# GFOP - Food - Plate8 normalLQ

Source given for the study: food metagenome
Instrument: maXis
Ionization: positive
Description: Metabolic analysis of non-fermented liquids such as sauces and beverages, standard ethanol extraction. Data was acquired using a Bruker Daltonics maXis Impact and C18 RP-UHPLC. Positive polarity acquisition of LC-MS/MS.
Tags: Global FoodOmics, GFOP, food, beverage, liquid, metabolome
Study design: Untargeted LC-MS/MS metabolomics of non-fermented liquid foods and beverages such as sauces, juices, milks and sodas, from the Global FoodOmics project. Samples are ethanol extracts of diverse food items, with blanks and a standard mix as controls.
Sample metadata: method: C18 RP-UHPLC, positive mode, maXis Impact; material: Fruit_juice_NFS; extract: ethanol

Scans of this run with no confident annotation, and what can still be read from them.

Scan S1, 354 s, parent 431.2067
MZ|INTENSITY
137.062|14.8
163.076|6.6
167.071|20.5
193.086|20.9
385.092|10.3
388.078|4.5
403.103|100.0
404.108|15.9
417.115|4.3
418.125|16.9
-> Ion formula probably C24H31O7+. Much of the strong signal is not assigned to this ion.

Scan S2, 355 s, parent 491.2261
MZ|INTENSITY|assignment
131.050|10.4|C9H7O+
137.060|62.8|C8H9O2+
161.061|8.9|C10H9O2+
163.076|27.8|C10H11O2+
167.071|100.0|C9H11O3+
193.087|88.2|C11H13O3+
194.089|11.8|
207.102|16.1|C12H15O3+
217.123|18.9|C14H17O2+
371.187|9.2|C22H27O5+
-> Tentatively COc1cc(CCC(CC(CCc2cc(OC)c(O)c(OC)c2)OC(C)=O)OC(C)=O)ccc1O (C26H34O9, [M+H]+). Likely class: Diarylheptanoids.
Chance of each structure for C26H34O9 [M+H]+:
  COc1cc(CCC(CC(CCc2cc(OC)c(O)c(OC)c2)OC(C)=O)OC(C)=O)ccc1O, p=67%
  other, p=33%

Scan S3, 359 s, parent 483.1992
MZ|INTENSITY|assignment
137.060|70.7|C8H9O2+
138.065|13.2|
159.041|11.2|C8H8NaO2+
163.075|13.7|
177.091|6.8|C11H13O2+
217.123|6.8|C14H17O2+
363.157|14.2|C21H24NaO4+
423.180|20.4|C23H28NaO6+ (C2H4O2 lost)
424.182|6.4|
483.198|100.0|precursor
-> Tentatively Diacetoxy-1,7-bis-(4-hydroxy-3-methoxy-phenyl)heptane, COc1cc(CCC(CC(CCc2ccc(O)c(OC)c2)OC(C)=O)OC(C)=O)ccc1O (C25H32O8, [M+Na]+). Likely class: Diarylheptanoids.
Chance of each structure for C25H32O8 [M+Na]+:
  Diacetoxy-1,7-bis-(4-hydroxy-3-methoxy-phenyl)heptane, COc1cc(CCC(CC(CCc2ccc(O)c(OC)c2)OC(C)=O)OC(C)=O)ccc1O, p=68%
  other, p=32%

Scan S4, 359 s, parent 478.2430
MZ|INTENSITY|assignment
131.050|8.5|C9H7O+
137.060|100.0|C8H9O2+
138.063|8.8|
163.076|47.3|C10H11O2+
164.080|4.7|
177.092|14.3|C11H13O2+
191.105|4.1|
217.123|21.4|C14H17O2+
218.129|4.7|
341.178|8.7|
-> Tentatively Diacetoxy-1,7-bis-(4-hydroxy-3-methoxy-phenyl)heptane, COc1cc(CCC(CC(CCc2ccc(O)c(OC)c2)OC(C)=O)OC(C)=O)ccc1O (C25H32O8, [M+NH4]+). Likely class: Diarylheptanoids.
Chance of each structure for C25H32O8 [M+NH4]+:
  Diacetoxy-1,7-bis-(4-hydroxy-3-methoxy-phenyl)heptane, COc1cc(CCC(CC(CCc2ccc(O)c(OC)c2)OC(C)=O)OC(C)=O)ccc1O, p=60%
  other, p=40%

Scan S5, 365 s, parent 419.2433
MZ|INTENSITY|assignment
121.103|17.8|
147.117|14.0|C11H15+
173.130|12.7|
281.227|24.6|C21H29+
309.222|33.7|C22H29O+
327.233|100.0|C22H31O2+ (C2H4O4 lost)
328.238|20.7|
355.229|77.2|C23H31O3+ (CH2O2 + H2O lost)
356.232|19.9|
373.238|27.0|C23H33O4+ (CH2O2 lost)
-> Tentatively CC(C)C1=CC23CCC4C(C)(C(=O)O)CCCC4(C)C2CC1C(C(=O)O)C3C(=O)O (C24H34O6, [M+H]+).
Chance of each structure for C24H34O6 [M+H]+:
  CC(C)C1=CC23CCC4C(C)(C(=O)O)CCCC4(C)C2CC1C(C(=O)O)C3C(=O)O, p=56%
  CC(C)C12C=C3C(CC4C(C)(C(=O)O)CCCC4(C)C3CC1)C(C(=O)O)C2C(=O)O, p=7%
  CC(C)C1=CC23CCC4C(C)(C(=O)O)CCCC4(C)C2CC1C(OC=O)C3OC=O, p=5%
  CC(C)C1=CC23CCC4C(C)(C(=O)O)CCCC4(C)C2CC1C(OC=O)C3C(=O)O, p=5%
  other, p=27%

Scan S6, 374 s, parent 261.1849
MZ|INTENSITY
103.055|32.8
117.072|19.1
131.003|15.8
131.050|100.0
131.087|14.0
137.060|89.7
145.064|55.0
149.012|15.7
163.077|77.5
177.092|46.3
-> Tentative formulas, best first: C17H25O2+ (score 0.54, explains 43%). Under C17H25O2+: assigned ions: 177.092 C11H13O2+, 163.077 C10H11O2+, 137.060 C8H9O2+, 131.050 C9H7O+, 103.055 C8H7+.

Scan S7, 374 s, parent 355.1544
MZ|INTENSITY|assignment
131.048|12.4|
137.060|100.0|C8H9O2+
138.063|8.6|
145.064|6.2|C10H9O+
163.076|49.8|C10H11O2+
177.090|18.9|
191.036|7.5|
215.036|28.8|C12H7O4+
261.185|11.4|
269.082|5.8|C16H13O4+ (C5H10O lost)
-> Likely formula C21H22O5 ([M+H]+, ion C21H23O5+).

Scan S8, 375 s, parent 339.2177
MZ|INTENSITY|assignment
122.036|3.6|
131.051|23.1|
137.060|100.0|C8H9O2+
138.064|10.2|
145.065|12.0|C10H9O+
163.076|36.8|C10H11O2+
164.080|3.7|
177.092|17.9|C11H13O2+
191.110|4.9|
261.181|7.7|
-> Tentatively CCCCCC(CC(O)CCc1ccc(O)c(OC)c1)OC(C)=O or a related isomer (C19H30O5, [M+H]+).
Chance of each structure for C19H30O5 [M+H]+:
  [6]-Gingerdiol 3-monoacetate, CCCCCC(O)CC(CCc1ccc(O)c(OC)c1)OC(C)=O, p=8%
  CCCCCC(CC(O)CCc1ccc(O)c(OC)c1)OC(C)=O, p=6%
  other, p=86%

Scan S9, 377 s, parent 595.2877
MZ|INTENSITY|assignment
98.985|5.5|H4O4P+
121.102|5.2|C9H13+
135.118|3.8|
155.011|11.4|C3H8O5P+
173.022|5.9|C3H10O6P+
261.038|6.9|C6H14O9P+
261.221|7.1|C18H29O+
335.074|5.1|C9H20O11P+
335.259|100.0|C21H35O3+
336.262|26.8|
-> Probably LPI 18:3, C27H47O12P, as [M+H]+.

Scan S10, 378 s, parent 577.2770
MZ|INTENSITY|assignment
98.984|17.9|H4O4P+
107.085|11.4|C8H11+
135.118|16.1|C10H15+
155.011|100.0|C3H8O5P+
159.118|11.9|C12H15+
243.212|11.2|C18H27+
261.222|53.0|C18H29O+
262.226|18.5|
335.259|37.5|C21H35O3+
437.196|11.9|C19H34O9P+
-> Ion formula probably C27H46O11P+.

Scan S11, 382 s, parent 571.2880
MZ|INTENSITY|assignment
121.098|3.4|
135.118|3.8|
155.011|16.4|C3H8O5P+
184.073|5.0|
203.035|8.9|C11H7O4+
237.222|4.4|C16H29O+
261.036|4.3|
311.258|100.0|C19H35O3+
312.262|22.9|
335.077|3.2|
-> A weak lead: LPI 16:1, C25H47O12P, [M+H]+.

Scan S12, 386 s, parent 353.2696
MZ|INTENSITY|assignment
81.070|14.2|C6H9+
93.071|14.7|
107.087|17.3|C8H11+
131.086|25.7|C10H11+
135.117|32.1|C10H15+
145.101|15.1|C11H13+
149.133|21.0|C11H17+
203.034|100.0|
215.034|16.1|
261.223|44.8|C18H29O+ (C3H8O3 lost)
-> Likely formula C21H36O4 ([M+H]+, ion C21H37O4+).

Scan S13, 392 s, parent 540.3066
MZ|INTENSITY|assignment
86.099|3.5|
104.108|25.6|C5H14NO+
146.982|16.3|C2H5NaO4P+
184.074|9.8|
335.257|10.3|C19H36NaO3+
336.263|2.8|
481.233|100.0|C23H39NaO7P+ (C3H9N lost)
482.236|25.4|
483.240|5.1|
540.312|12.6|precursor
-> Likely formula C26H48NO7P ([M+Na]+, ion C26H48NNaO7P+). Likely class: Glycerophospholipids.

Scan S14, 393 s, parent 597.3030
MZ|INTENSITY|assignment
95.087|2.5|
98.985|4.1|H4O4P+
155.011|12.2|C3H8O5P+
173.021|3.9|
261.037|4.2|C6H14O9P+
263.237|6.1|C18H31O+
335.074|4.0|
337.274|100.0|C21H37O3+
338.278|23.9|
339.279|2.8|
-> A weak lead: LPI 18:2, C27H49O12P, [M+H]+.

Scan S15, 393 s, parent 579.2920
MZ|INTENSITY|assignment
95.087|6.3|
98.985|12.0|H4O4P+
109.103|6.4|
155.011|100.0|C3H8O5P+
245.226|12.4|C18H29+
263.237|25.3|C18H31O+
264.240|6.3|
317.062|9.7|
337.275|39.3|C21H37O3+
338.277|8.4|
-> Ion formula probably C27H48O11P+.

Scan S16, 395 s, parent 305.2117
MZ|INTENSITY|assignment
115.055|5.5|C9H7+
117.070|26.0|C9H9+
137.060|38.4|C8H9O2+ (piece *Cc1ccc(O)c(OC)c1)
143.050|5.7|C10H7O+
145.065|100.0|C10H9O+
146.069|9.3|
162.068|26.9|C10H10O2+•
175.076|6.2|C11H11O2+
177.092|85.2|C11H13O2+
178.096|9.8|
-> Likely 8-Gingerol, CCCCCCCC(O)CC(=O)CCc1ccc(O)c(OC)c1 (C19H30O4, [M+H-H2O]+). Likely class: Phenols.
Chance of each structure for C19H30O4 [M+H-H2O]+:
  8-Gingerol, CCCCCCCC(O)CC(=O)CCc1ccc(O)c(OC)c1, p=73%
  other, p=27%

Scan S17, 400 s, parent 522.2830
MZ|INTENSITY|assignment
88.041|5.4|
95.087|4.2|
98.985|7.3|H4O4P+
155.011|10.8|C3H8O5P+
173.021|15.5|C3H10O6P+
263.237|9.4|C18H31O+
337.275|100.0|C21H37O3+
338.278|27.1|
350.270|12.2|C21H36NO3+
351.273|3.3|
-> Probably LPS 18:2, C24H44NO9P, as [M+H]+.

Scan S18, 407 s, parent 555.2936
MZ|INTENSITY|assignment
98.986|11.3|
109.101|6.2|C8H13+
123.119|4.4|
155.011|100.0|C3H8O5P+
239.236|7.5|
243.029|3.9|
313.275|43.9|C19H37O3+
314.277|10.9|
393.239|6.7|C19H38O6P+
473.199|12.4|
-> Probably LPI 16:0, C25H49O12P, as [M+H-H2O]+.

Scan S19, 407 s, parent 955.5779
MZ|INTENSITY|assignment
216.065|4.6|C5H15NO6P+
306.279|5.2|C20H36NO+
337.275|78.2|C21H37O3+
338.278|16.1|
417.241|4.2|
460.282|20.2|
461.287|5.1|
478.293|100.0|
479.296|26.0|
480.300|5.7|
-> Ion formula probably C46H89N2O14P2+. Likely class: Glycerophospholipids.

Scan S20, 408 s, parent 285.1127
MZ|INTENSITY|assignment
186.033|18.5|C11H6O3+•
187.075|6.6|
200.048|7.2|
201.055|51.4|C12H9O3+ (C5H8O lost)
215.070|10.0|
228.042|20.3|C13H8O4+•
229.050|100.0|C13H9O4+ (C4H8 lost)
230.054|12.9|
243.066|47.2|C14H11O4+ (C3H6 lost)
256.005|5.9|
-> Tentatively 4-methoxy-6-(2-methylbut-3-en-2-yl)furo[3,2-g]chromen-7-one, C=CC(C)(C)c1cc2c(OC)c3ccoc3cc2oc1=O (C17H16O4, [M+H]+). Likely class: Coumarins and derivatives.
Chance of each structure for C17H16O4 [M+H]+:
  4-methoxy-6-(2-methylbut-3-en-2-yl)furo[3,2-g]chromen-7-one, C=CC(C)(C)c1cc2c(OC)c3ccoc3cc2oc1=O, p=56%
  other, p=44%

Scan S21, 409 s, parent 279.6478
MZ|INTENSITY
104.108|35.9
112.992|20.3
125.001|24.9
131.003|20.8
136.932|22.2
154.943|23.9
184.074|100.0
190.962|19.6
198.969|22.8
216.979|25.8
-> Not annotated.

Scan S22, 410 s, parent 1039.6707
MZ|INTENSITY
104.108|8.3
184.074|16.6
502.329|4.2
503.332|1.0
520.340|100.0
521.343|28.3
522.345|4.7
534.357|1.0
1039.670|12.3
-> Ion formula probably C52H101N2O14P2+. A better scan would help confirm this. Much of the strong signal is not assigned to this ion.

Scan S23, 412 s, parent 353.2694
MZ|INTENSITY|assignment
81.071|28.1|
95.087|26.4|C7H11+
107.086|36.2|C8H11+
121.102|30.8|C9H13+
131.087|28.3|C10H11+
135.118|37.8|C10H15+
149.133|34.0|C11H17+
153.129|25.1|C10H17O+
203.035|100.0|
261.222|57.4|C18H29O+ (C3H8O3 lost)
-> Likely formula C21H36O4 ([M+H]+, ion C21H37O4+).

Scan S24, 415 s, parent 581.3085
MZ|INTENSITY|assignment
98.984|12.8|H4O4P+
135.117|4.5|C10H15+
155.011|100.0|C3H8O5P+
156.015|4.5|
247.243|9.1|C18H31+
265.254|15.0|C18H33O+
317.060|6.6|
339.290|30.7|C21H39O3+
340.291|6.8|
353.266|5.7|
-> A weak lead: LPI 18:1, C27H51O12P, [M+H-H2O]+.

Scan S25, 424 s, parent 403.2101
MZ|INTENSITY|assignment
131.049|8.0|C9H7O+
133.066|4.8|C9H9O+
137.060|100.0|C8H9O2+
138.064|10.4|
163.076|28.2|C10H11O2+
177.092|7.9|C11H13O2+
261.187|10.0|C17H25O2+
343.188|12.7|C19H28NaO4+ (C2H4O2 lost)
344.195|4.9|
403.210|58.3|precursor
-> Likely Diacetoxy-6-gingerdiol, CCCCCC(CC(CCc1ccc(O)c(OC)c1)OC(C)=O)OC(C)=O or a close isomer (C21H32O6, [M+Na]+). Likely class: Fatty Acyls.
Chance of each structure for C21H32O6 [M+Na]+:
  Diacetoxy-6-gingerdiol, CCCCCC(CC(CCc1ccc(O)c(OC)c1)OC(C)=O)OC(C)=O, p=76%
  other, p=24%

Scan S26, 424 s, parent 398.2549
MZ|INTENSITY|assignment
122.037|2.0|
131.050|11.8|C9H7O+
137.060|100.0|C8H9O2+
138.064|8.0|
145.066|5.1|C10H9O+
163.076|41.3|C10H11O2+
164.080|4.9|
177.092|13.2|C11H13O2+
261.186|11.6|C17H25O2+
262.188|2.5|
-> Tentatively Diacetoxy-6-gingerdiol, CCCCCC(CC(CCc1ccc(O)c(OC)c1)OC(C)=O)OC(C)=O or a related isomer (C21H32O6, [M+NH4]+). Likely class: Fatty Acyls.
Chance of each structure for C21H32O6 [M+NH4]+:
  Diacetoxy-6-gingerdiol, CCCCCC(CC(CCc1ccc(O)c(OC)c1)OC(C)=O)OC(C)=O, p=65%
  other, p=35%

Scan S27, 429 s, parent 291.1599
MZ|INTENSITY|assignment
117.034|12.0|C8H5O+
137.061|26.5|C8H9O2+
141.092|19.9|C8H13O2+ (piece *C(=O)C=C(O)CCCCC)
143.050|20.4|C10H7O+
145.029|73.4|C9H5O2+
177.055|100.0|C10H9O3+ feruloyl acylium
178.057|11.8|
203.071|12.3|C12H11O3+ (C5H12O lost)
241.122|14.2|C16H17O2+ (CH6O2 lost)
291.159|17.0|precursor
-> Likely 1-Dehydro-[6]-gingerdione, CCCCCC(O)=CC(=O)C=Cc1ccc(O)c(OC)c1 (C17H22O4, [M+H]+).
Chance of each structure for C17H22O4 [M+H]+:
  1-Dehydro-[6]-gingerdione, CCCCCC(O)=CC(=O)C=Cc1ccc(O)c(OC)c1, p=74%
  other, p=26%

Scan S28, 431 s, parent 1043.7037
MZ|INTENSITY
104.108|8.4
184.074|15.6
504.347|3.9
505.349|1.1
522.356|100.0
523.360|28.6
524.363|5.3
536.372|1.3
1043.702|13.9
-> Ion formula C52H105N2O14P2+; adduct and structure open. Much of the strong signal is not assigned to this ion.

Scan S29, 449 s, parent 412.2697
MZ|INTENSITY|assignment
136.053|2.1|
146.074|2.7|
151.076|100.0|C9H11O2+
152.079|10.0|
177.091|54.7|C11H13O2+
178.095|6.2|
191.107|16.9|C12H15O2+
205.123|2.9|
275.201|17.0|C18H27O2+
276.204|3.8|
-> Likely CCCCCC(CC(CCc1ccc(OC)c(OC)c1)OC(C)=O)OC(C)=O or a close isomer (C22H34O6, [M+NH4]+). Likely class: Fatty Acyls.
Chance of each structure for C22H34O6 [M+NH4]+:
  CCCCCC(CC(CCc1ccc(OC)c(OC)c1)OC(C)=O)OC(C)=O, p=76%
  other, p=24%

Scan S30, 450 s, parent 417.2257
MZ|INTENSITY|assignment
151.076|100.0|C9H11O2+
152.079|11.2|
177.092|47.9|C11H13O2+
178.095|9.8|
191.108|12.9|C12H15O2+
275.200|11.9|
297.184|8.9|C18H26NaO2+
357.204|22.2|C20H30NaO4+ (C2H4O2 lost)
358.212|4.4|
417.226|59.3|precursor
-> Likely CCCCCC(CC(CCc1ccc(OC)c(OC)c1)OC(C)=O)OC(C)=O or a close isomer (C22H34O6, [M+Na]+). Likely class: Fatty Acyls.
Chance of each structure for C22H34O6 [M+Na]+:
  CCCCCC(CC(CCc1ccc(OC)c(OC)c1)OC(C)=O)OC(C)=O, p=72%
  other, p=28%

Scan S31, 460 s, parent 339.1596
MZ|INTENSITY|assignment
95.086|9.4|C7H11+
137.134|12.4|C10H17+
147.045|11.6|C9H7O2+
148.053|5.1|
175.043|6.6|
185.023|4.3|
202.021|4.0|
203.034|100.0|C11H7O4+
204.037|8.2|
243.066|4.2|C14H11O4+ (C7H12 lost)
-> Likely 8-geranyloxypsoralen, CC(C)=CCCC(C)=CCOc1c2occc2cc2ccc(=O)oc12 or a close isomer (C21H22O4, [M+H]+). Likely class: Coumarins and derivatives.
Chance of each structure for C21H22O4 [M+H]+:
  8-geranyloxypsoralen, CC(C)=CCCC(C)=CCOc1c2occc2cc2ccc(=O)oc12, p=26%
  CC1=C(COc2c3occc3cc3ccc(=O)oc23)CC(C)(C)CC1, p=8%
  other, p=66%

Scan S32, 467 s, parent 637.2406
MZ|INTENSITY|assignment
179.106|14.1|C9H16NaO2+
212.044|100.0|C11H9NaO3+•
230.055|23.8|C11H11NaO4+•
265.084|21.3|C15H14NaO3+
266.092|41.4|C15H15NaO3+•
267.096|14.4|
435.216|46.4|
436.223|75.6|
437.227|20.7|
637.243|74.9|precursor
-> Ion formula probably C36H38NaO9+.

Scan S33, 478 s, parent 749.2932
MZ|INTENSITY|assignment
194.128|13.7|
377.137|40.5|C21H22NaO5+
378.141|13.9|
395.147|32.1|
547.266|18.1|
548.274|33.5|
549.278|13.0|
578.156|76.3|C32H27NaO9+•
579.159|44.1|
749.293|100.0|precursor
-> Tentatively CC(=CCOc1c2c(cc3occc13)OC1(C=C2)OC(CCC(C)=CCOc2c3ccoc3cc3oc(=O)ccc23)C(C)(C)O1)CCC(O)C(C)(C)O or a related isomer (C42H46O11, [M+Na]+). Likely class: Coumarins and derivatives.
Chance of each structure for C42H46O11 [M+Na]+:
  CC(=CCOc1c2c(cc3occc13)OC1(C=C2)OC(CCC(C)=CCOc2c3ccoc3cc3oc(=O)ccc23)C(C)(C)O1)CCC(O)C(C)(C)O, p=37%
  Paradisin A, CC(=CCOc1c2ccoc2cc2oc(=O)ccc12)CCC(OC(C)(C)C(O)CCC(C)=CCOc1c2ccoc2cc2oc(=O)ccc12)C(C)(C)O, p=19%
  CC(=CCOc1c2c(cc3ccoc13)OC1(C=C2)OC(CCC(C)=CCOc2c3ccoc3cc3oc(=O)ccc23)C(C)(C)O1)CCC(O)C(C)(C)O, p=4%
  other, p=40%

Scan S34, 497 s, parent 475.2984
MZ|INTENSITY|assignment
137.060|12.9|
147.116|3.4|
251.047|97.8|C12H12O4P+
252.051|15.0|
307.110|99.5|C16H20O4P+
308.114|21.7|
363.173|100.0|C20H28O4P+
364.176|21.9|
365.178|3.9|
419.236|7.1|C24H36O4P+ (C4H8 lost)
-> Likely formula C28H43O4P ([M+H]+, ion C28H44O4P+). Likely class: Organic phosphoric acids and derivatives.
Chance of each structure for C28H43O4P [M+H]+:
  bis(2,4-ditert-butylphenyl) hydrogen phosphate, CC(C)(C)c1ccc(OP(=O)(O)Oc2ccc(C(C)(C)C)cc2C(C)(C)C)c(C(C)(C)C)c1, p=30%
  bis(2,6-ditert-butylphenyl) hydrogen phosphate, CC(C)(C)c1cccc(C(C)(C)C)c1OP(=O)(O)Oc1c(C(C)(C)C)cccc1C(C)(C)C, p=7%
  CC(C)(C)CC(C)(C)c1ccc(OP(=O)(O)Oc2ccc(C(C)(C)CC(C)(C)C)cc2)cc1, p=4%
  bis(3,5-ditert-butylphenyl) hydrogen phosphate, CC(C)(C)c1cc(OP(=O)(O)Oc2cc(C(C)(C)C)cc(C(C)(C)C)c2)cc(C(C)(C)C)c1, p=3%
  other, p=56%
